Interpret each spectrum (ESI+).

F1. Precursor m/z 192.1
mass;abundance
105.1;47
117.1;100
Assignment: Reads as inorganic or metal-containing ion. This scan alone may not settle the call. Retention 18.3 min.

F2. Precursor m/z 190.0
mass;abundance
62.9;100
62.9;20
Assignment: Reads as inorganic or metal-containing ion. This scan alone may not settle the call. Retention 18.2 min.

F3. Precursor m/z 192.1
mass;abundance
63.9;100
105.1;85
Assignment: Reads as inorganic or metal-containing ion. This scan alone may not settle the call. Retention 18.2 min.

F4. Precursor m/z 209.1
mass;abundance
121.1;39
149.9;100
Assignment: Reads as inorganic or metal-containing ion. This scan alone may not settle the call. Retention 18.3 min.

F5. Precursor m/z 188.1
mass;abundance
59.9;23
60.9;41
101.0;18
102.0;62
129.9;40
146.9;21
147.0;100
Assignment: Reads as inorganic or metal-containing ion. This scan alone may not settle the call. Retention 18.3 min.

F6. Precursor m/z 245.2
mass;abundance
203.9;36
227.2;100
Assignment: Reads as inorganic or metal-containing ion. This scan alone may not settle the call. Retention 18.5 min.

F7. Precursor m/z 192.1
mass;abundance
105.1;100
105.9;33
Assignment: Reads as inorganic or metal-containing ion. This scan alone may not settle the call. Retention 18.3 min.

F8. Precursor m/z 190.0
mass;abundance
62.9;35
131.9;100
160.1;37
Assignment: Reads as inorganic or metal-containing ion. This scan alone may not settle the call. Retention 18.1 min.

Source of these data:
Acquired on: ABI Sciex 5600 TripleTOF
Preparation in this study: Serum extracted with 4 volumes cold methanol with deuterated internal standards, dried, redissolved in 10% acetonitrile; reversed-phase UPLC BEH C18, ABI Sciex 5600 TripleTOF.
Run type: standard
Sample: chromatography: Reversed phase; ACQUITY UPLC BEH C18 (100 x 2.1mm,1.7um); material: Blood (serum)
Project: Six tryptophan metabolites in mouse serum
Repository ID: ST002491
